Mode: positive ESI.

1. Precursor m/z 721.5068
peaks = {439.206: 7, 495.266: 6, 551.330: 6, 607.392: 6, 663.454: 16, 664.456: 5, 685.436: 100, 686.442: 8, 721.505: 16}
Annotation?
Tentative composition C44H70N2O4P+. This ion alone may not settle the call. Much of the strong signal is not assigned to this ion. Observed at 10.3 min.

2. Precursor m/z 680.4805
peaks = {117.090: 12, 327.078: (22, "C18H16O4P+"), 337.104: 16, 365.135: 42, 366.137: 13, 383.139: (23, "C22H24O4P+"), 438.289: 9, 439.204: (39, "C26H32O4P+"), 440.205: 9, 447.291: 13, 495.265: (56, "C30H40O4P+"), 496.271: 20, 551.328: (39, "C34H48O4P+"), 552.334: 14, 607.391: (43, "C38H56O4P+ (loss of C4H11N)"), 608.398: (19, "C38H57O4P+•"), 621.418: 8, 663.453: (100, "C42H64O4P+ (loss of NH3)"), 664.456: 54, 665.458: 12, 677.408: 19, 678.416: 8}
What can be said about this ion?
Likely Tris(2,4-di-tert-butylphenyl)phosphate, CC(C)(C)c1ccc(OP(=O)(Oc2ccc(C(C)(C)C)cc2C(C)(C)C)Oc2ccc(C(C)(C)C)cc2C(C)(C)C)c(C(C)(C)C)c1 (C42H63O4P, [M+NH4]+). Class: Organic phosphoric acids and derivatives. Confidence 0.81. Observed at 10.3 min.
Structure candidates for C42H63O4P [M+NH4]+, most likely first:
- Tris(2,4-di-tert-butylphenyl)phosphate, CC(C)(C)c1ccc(OP(=O)(Oc2ccc(C(C)(C)C)cc2C(C)(C)C)Oc2ccc(C(C)(C)C)cc2C(C)(C)C)c(C(C)(C)C)c1 (0.81)
- other (0.19)

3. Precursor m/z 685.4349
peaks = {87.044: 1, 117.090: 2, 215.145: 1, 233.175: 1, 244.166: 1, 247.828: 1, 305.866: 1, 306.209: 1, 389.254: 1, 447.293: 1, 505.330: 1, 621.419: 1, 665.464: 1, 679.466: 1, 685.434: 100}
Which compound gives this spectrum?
Tentative composition C42H63NaO4P+. This ion alone may not settle the call. Observed at 10.3 min.

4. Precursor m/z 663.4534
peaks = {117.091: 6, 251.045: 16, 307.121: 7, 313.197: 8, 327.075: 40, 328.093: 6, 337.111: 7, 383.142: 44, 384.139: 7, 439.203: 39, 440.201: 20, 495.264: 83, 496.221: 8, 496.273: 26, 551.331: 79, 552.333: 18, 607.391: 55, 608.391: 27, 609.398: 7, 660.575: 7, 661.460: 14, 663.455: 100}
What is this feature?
Likely Tris(2,4-di-tert-butylphenyl)phosphate, CC(C)(C)c1ccc(OP(=O)(Oc2ccc(C(C)(C)C)cc2C(C)(C)C)Oc2ccc(C(C)(C)C)cc2C(C)(C)C)c(C(C)(C)C)c1 (C42H63O4P, [M+H]+). Observed at 10.3 min.

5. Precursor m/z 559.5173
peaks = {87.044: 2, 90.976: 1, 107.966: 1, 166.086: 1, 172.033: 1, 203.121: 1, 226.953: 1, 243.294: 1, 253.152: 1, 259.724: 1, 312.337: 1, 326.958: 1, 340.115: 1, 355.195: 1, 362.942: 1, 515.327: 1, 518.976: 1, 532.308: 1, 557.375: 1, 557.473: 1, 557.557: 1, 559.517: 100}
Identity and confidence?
Tentative composition C34H68N2NaO2+. This ion alone may not settle the call. Observed at 10.4 min.

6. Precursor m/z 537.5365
peaks = {163.000: 4, 254.256: 5, 281.295: (16, "C18H37N2+"), 282.279: (100, "C18H36NO+"), 283.284: 29, 299.309: 27, 337.107: 4, 535.330: 4, 537.535: (61, "C34H69N2O2+ precursor")}
Identity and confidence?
Tentatively N-[2-(hexadecanoylamino)ethyl]hexadecanamide, CCCCCCCCCCCCCCCC(=O)NCCNC(=O)CCCCCCCCCCCCCCC or a related isomer (C34H68N2O2, [M+H]+). This scan alone may not settle the call. Confidence 0.69. Observed at 10.4 min.
Structure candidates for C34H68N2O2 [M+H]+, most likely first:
- N-[2-(hexadecanoylamino)ethyl]hexadecanamide, CCCCCCCCCCCCCCCC(=O)NCCNC(=O)CCCCCCCCCCCCCCC (0.69)
- other (0.31)

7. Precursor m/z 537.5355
peaks = {281.294: (11, "C18H37N2+"), 282.278: (100, "C18H36NO+"), 283.282: 22, 299.301: 19, 537.533: (44, "C34H69N2O2+ precursor")}
Which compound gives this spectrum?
Tentatively N-[2-(hexadecanoylamino)ethyl]hexadecanamide, CCCCCCCCCCCCCCCC(=O)NCCNC(=O)CCCCCCCCCCCCCCC or a related isomer (C34H68N2O2, [M+H]+). This scan alone may not settle the call. Confidence 0.70. Observed at 10.4 min.
Structure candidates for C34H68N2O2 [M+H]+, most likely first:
- N-[2-(hexadecanoylamino)ethyl]hexadecanamide, CCCCCCCCCCCCCCCC(=O)NCCNC(=O)CCCCCCCCCCCCCCC (0.70)
- other (0.30)

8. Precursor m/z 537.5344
peaks = {281.295: (18, "C18H37N2+"), 282.279: (100, "C18H36NO+"), 283.282: 21, 299.305: (24, "C18H39N2O+"), 300.309: 6, 537.535: (90, "C34H69N2O2+ precursor")}
Best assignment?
Tentatively N-[2-(hexadecanoylamino)ethyl]hexadecanamide, CCCCCCCCCCCCCCCC(=O)NCCNC(=O)CCCCCCCCCCCCCCC or a related isomer (C34H68N2O2, [M+H]+). Class: Fatty Acyls. Confidence 0.68. Observed at 10.5 min.
Structure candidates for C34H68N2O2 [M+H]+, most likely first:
- N-[2-(hexadecanoylamino)ethyl]hexadecanamide, CCCCCCCCCCCCCCCC(=O)NCCNC(=O)CCCCCCCCCCCCCCC (0.68)
- other (0.32)

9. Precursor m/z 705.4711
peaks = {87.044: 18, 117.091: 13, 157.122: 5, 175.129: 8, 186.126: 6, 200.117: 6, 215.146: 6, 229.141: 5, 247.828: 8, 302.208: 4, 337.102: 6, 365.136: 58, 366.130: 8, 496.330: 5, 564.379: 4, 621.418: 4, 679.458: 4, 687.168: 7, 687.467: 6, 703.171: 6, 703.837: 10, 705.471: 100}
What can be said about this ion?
Low-mass fragments fit 157.122 C9H17O2+, 117.091 C6H13O2+, 87.044 C4H7O2+. No formula scored well. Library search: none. Observed at 10.5 min.

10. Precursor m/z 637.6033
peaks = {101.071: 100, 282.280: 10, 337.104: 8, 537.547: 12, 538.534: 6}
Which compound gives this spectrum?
Low-mass fragments fit 101.071 C4H9N2O+. Candidate ion formulas, none certain: C43H77N2O+ (39% of fragment height). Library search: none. Observed at 10.5 min.

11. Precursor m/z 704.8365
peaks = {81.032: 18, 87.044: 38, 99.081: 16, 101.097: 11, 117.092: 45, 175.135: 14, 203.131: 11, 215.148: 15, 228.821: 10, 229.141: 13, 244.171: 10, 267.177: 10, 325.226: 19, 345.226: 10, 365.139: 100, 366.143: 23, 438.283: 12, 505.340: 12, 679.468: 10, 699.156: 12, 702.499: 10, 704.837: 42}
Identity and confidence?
Low-mass fragments fit 99.081 C6H11O+, 87.044 C4H7O2+. No formula scored well. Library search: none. Observed at 10.5 min.

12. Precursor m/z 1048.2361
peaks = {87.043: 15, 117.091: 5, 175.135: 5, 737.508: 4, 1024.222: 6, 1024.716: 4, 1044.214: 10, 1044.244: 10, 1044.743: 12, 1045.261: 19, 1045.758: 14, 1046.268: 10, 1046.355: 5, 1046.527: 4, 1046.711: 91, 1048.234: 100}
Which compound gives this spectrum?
Low-mass fragments fit 117.091 C6H13O2+, 87.043 C4H7O2+. No formula scored well. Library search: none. Observed at 10.5 min.

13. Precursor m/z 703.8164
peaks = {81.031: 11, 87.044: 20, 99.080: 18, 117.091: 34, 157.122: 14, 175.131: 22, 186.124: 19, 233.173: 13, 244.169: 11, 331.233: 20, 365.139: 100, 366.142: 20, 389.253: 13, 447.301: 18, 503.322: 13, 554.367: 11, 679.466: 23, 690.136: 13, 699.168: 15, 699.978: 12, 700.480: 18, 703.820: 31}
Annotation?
Low-mass fragments fit 157.122 C9H17O2+, 117.091 C6H13O2+, 87.044 C4H7O2+. No formula scored well. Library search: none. Observed at 10.5 min.

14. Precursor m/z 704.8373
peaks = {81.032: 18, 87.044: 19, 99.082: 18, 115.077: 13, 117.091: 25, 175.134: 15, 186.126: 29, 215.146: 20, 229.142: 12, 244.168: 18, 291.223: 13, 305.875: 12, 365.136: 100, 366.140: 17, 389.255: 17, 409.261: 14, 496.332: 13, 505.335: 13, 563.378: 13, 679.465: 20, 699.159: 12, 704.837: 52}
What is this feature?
Low-mass fragments fit 117.091 C6H13O2+, 87.044 C4H7O2+. No formula scored well. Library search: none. Observed at 10.6 min.

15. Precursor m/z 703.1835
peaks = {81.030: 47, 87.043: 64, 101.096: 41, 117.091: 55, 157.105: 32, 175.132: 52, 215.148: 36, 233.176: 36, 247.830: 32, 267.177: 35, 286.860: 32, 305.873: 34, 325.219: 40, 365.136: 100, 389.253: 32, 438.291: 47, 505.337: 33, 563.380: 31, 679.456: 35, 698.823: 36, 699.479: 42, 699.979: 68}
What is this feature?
Low-mass fragments fit 117.091 C6H13O2+, 101.096 C6H13O+, 87.043 C4H7O2+. No formula scored well. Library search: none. Observed at 10.6 min.

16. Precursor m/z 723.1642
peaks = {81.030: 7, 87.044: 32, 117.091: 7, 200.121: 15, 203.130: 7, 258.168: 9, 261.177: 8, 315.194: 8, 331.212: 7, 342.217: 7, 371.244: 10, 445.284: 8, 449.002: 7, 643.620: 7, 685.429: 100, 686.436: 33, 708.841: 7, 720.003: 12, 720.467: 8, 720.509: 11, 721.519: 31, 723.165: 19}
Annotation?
Low-mass fragments fit 117.091 C6H13O2+, 87.044 C4H7O2+. No formula scored well. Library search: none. Observed at 10.7 min.

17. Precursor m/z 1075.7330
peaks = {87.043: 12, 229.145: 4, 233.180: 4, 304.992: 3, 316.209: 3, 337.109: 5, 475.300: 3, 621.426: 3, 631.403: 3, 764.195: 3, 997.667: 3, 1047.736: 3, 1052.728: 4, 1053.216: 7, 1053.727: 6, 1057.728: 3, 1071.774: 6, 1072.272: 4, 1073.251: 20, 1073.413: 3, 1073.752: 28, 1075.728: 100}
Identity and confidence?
Neutral losses: CO to 1047.736. Low-mass fragments fit 87.043 C4H7O2+. No formula scored well. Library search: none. Observed at 10.7 min.

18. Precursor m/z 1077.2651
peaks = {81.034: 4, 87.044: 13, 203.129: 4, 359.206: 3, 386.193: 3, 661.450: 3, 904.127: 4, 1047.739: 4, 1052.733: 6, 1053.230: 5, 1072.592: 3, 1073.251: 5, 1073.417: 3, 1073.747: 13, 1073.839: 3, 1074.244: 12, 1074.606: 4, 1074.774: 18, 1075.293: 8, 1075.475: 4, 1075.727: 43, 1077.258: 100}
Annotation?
Low-mass fragments fit 87.044 C4H7O2+, 81.034 C5H5O+. No formula scored well. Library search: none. Observed at 10.8 min.

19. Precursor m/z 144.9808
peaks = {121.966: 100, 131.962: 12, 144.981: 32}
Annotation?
Reads as inorganic or metal-containing ion. Confidence 0.80. Observed at 11.0 min.

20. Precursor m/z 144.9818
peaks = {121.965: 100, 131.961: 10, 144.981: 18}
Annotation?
Reads as inorganic or metal-containing ion. Confidence 0.80. Observed at 11.0 min.

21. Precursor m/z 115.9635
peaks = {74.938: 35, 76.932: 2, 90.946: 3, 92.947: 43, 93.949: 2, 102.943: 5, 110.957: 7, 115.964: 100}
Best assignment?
Reads as inorganic or metal-containing ion. Confidence 0.80. Observed at 11.1 min.

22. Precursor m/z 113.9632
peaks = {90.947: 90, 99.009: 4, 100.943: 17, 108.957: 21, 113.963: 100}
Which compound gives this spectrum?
Reads as inorganic or metal-containing ion. Confidence 0.80. Observed at 11.1 min.

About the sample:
Sample origin: Homo sapiens
Instrument: maXis
Study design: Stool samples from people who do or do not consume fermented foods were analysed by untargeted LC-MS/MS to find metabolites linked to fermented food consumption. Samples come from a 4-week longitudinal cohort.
Material: feces
Project: Danone fermentation study
